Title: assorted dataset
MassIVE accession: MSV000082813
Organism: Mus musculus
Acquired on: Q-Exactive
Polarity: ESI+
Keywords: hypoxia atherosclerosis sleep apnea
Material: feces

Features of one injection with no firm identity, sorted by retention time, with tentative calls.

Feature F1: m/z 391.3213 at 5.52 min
strong (>30%): 163.0756 [C10H11O2+] 123.0445 [C7H7O2+]
medium (5-30%): 373.3106 [C25H41O2+ (H2O lost)] 149.0602 [C9H9O2+] 137.0604 [C8H9O2+] 124.0480 109.1016 [C8H13+] 97.1014 [C7H13+] 95.0857 [C7H11+] 86.0966 83.0858 [C6H11+] 81.0701 [C6H9+] 69.0703 [C5H9+] 55.0548 [C4H7+]
Assignment: Likely formula C25H42O3 ([M+H]+, ion C25H43O3+). (p = 0.78)

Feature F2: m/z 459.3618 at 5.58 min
strong (>30%): 118.1229 [C6H16NO+] 104.0530 [C4H10NS+]
medium (5-30%): 442.3547 441.3515 [C25H49N2O2S+ (H2O lost)] 231.1528 [C11H23N2OS+] 128.1074 [C7H14NO+] 119.1263 83.0857 [C6H11+] 56.0500 [C3H6N+]
weak (<5%): 100.1122 61.0111 [C2H5S+] 55.0548 [C4H7+]
Assignment: Likely formula C25H50N2O3S ([M+H]+, ion C25H51N2O3S+). Likely class: Carboxylic acids and derivatives. (p = 0.86).
Structure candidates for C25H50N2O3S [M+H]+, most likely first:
CCCCCCCCCCCCCC(=O)NC(CCSC)C(=O)NC(CO)CC(C)C (in silico) 10%
not listed 90%

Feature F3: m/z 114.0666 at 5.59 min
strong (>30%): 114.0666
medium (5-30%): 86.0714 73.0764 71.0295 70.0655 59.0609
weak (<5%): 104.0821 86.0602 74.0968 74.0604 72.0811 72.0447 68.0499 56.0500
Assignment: Tentative composition C4H8N3O+.

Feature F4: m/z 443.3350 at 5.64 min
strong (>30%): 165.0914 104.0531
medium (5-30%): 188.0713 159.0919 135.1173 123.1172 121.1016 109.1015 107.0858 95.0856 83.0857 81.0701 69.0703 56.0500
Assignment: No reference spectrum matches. No confident formula. Fragments with one fitting formula: 165.0914 C10H13O2+, 159.0919 C10H11N2+, 135.1173 C10H15+, 123.1172 C9H15+, 121.1016 C9H13+, 109.1015 C8H13+, 107.0858 C8H11+, 95.0856 C7H11+, 83.0857 C6H11+, 81.0701 C6H9+, 69.0703 C5H9+, 56.0500 C3H6N+.

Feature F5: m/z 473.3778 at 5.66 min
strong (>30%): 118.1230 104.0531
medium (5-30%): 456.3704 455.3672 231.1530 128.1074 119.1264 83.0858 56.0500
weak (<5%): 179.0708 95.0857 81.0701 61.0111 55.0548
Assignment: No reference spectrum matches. Tentative formulas, best first: C26H53N2O3S+, score 0.64. Top candidate: [M+H]+ of C26H52N2O3S. If C26H53N2O3S+: fragments: 455.3672 C26H51N2O2S+, 231.1530 C11H23N2OS+, 128.1074 C7H14NO+, 118.1230 C6H16NO+, 104.0531 C4H10NS+, 95.0857 C7H11+, 83.0858 C6H11+, 81.0701 C6H9+, 61.0111 C2H5S+, 56.0500 C3H6N+, 55.0548 C4H7+. Precursor loses H2O to 455.3672.

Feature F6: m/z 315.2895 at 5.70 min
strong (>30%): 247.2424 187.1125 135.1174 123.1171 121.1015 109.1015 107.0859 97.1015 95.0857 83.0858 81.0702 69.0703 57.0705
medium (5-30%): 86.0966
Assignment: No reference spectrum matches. No confident formula. Fragments with one fitting formula: 109.1015 C8H13+, 107.0859 C8H11+, 97.1015 C7H13+, 95.0857 C7H11+, 86.0966 C5H12N+, 83.0858 C6H11+, 81.0702 C6H9+, 69.0703 C5H9+, 57.0705 C4H9+.

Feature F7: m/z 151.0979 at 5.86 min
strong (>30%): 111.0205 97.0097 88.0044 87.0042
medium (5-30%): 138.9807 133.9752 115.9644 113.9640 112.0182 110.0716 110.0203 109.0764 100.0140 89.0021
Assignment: Tentative composition C7H11N4+. The call may need more than this one scan. Much of the strong signal is not assigned to this ion.

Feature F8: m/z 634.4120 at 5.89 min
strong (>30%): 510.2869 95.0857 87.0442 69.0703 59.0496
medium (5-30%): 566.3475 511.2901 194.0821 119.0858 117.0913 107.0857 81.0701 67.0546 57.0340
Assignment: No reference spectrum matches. Tentative formulas, best first: C39H56NO6+, score 0.17. Fragments with one fitting formula: 119.0858 C9H11+, 117.0913 C6H13O2+, 107.0857 C8H11+, 95.0857 C7H11+, 87.0442 C4H7O2+, 81.0701 C6H9+, 69.0703 C5H9+, 67.0546 C5H7+, 59.0496 C3H7O+, 57.0340 C3H5O+.

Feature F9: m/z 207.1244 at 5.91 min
strong (>30%): 166.0978 [C8H12N3O+ (C2H3N lost)] 165.1138 [C8H13N4+ (C2H2O lost)] 149.0713 [C8H9N2O+ (C2H6N2 lost)] 124.0874 [C6H10N3+ (C4H5NO lost)] 120.0812 [C8H10N+ (C2H5N3O lost)] 84.9599
medium (5-30%): 207.1245 [C10H15N4O+ (precursor)] 190.0981 [C10H12N3O+ (NH3 lost)] 166.0868 150.1029 [C8H12N3+ (C2H3NO lost)] 148.0874 [C8H10N3+ (C2H5NO lost)] 143.9974 125.9867 115.9644
Assignment: Tentative composition C10H15N4O+. (p = 0.50)

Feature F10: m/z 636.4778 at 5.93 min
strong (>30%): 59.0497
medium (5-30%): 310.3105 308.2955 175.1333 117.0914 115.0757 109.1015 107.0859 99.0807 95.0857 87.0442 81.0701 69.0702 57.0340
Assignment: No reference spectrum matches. Tentative formulas, best first: C44H62NO2+, score 0.63. If C44H62NO2+: fragments: 310.3105 C20H40NO+, 308.2955 C20H38NO+, 117.0914 C6H13O2+, 115.0757 C6H11O2+, 109.1015 C8H13+, 107.0859 C8H11+, 99.0807 C6H11O+, 95.0857 C7H11+, 87.0442 C4H7O2+, 81.0701 C6H9+, 69.0702 C5H9+, 59.0497 C3H7O+, 57.0340 C3H5O+.

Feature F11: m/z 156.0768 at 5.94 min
strong (>30%): 139.0746 [C6H9N3O+•] 116.0710 [C5H10NO2+ (CN2 lost)] 114.0917 114.0666 [C4H8N3O+ (C2H2O lost)] 110.0716 [C5H8N3+ (CH2O2 lost)] 98.0602 [C5H8NO+ (CH2N2O lost)] 98.0477 70.0655 [C4H8N+ (C2H2N2O2 lost)]
medium (5-30%): 115.0872 113.0713 [C5H9N2O+ (HNCO lost)] 99.0555 [C4H7N2O+ (C2H3NO lost)] 97.0762 [C5H9N2+ (CHNO2 lost)] 87.0554 [C3H7N2O+ (C3H3NO lost)] 74.0478
Assignment: Likely formula C6H9N3O2 ([M+H]+, ion C6H10N3O2+). (p = 0.73)

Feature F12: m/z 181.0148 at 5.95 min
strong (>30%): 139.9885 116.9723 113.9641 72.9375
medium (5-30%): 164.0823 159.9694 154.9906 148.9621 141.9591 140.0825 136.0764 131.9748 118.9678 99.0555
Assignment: Reads as inorganic or metal-containing ion. (p = 0.80)

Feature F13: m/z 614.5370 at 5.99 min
strong (>30%): 285.2432 [C17H33O3+] 253.2165 [C16H29O2+] 235.2061 [C16H27O+] 217.1951 [C16H25+] 121.1017 [C9H13+] 95.0857 [C7H11+] 89.0599 81.0702 [C6H9+] 59.0497 [C3H7O+]
medium (5-30%): 117.0914 [C6H13O2+] 97.1015 [C7H13+] 87.0443 [C4H7O2+] 83.0858 [C6H11+] 69.0703 [C5H9+]
Assignment: Likely formula C36H68O6 ([M+NH4]+, ion C36H72NO6+). (p = 0.87)

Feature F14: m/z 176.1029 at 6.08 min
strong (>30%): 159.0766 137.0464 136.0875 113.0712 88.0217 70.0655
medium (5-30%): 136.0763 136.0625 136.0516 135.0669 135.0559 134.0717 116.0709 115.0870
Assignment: Composition C6H14N3O3+; not identified further.

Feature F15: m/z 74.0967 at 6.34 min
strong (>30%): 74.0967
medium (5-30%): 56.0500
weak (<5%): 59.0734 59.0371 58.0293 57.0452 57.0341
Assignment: Tentative composition C4H12N+. Possibly formed in the source.
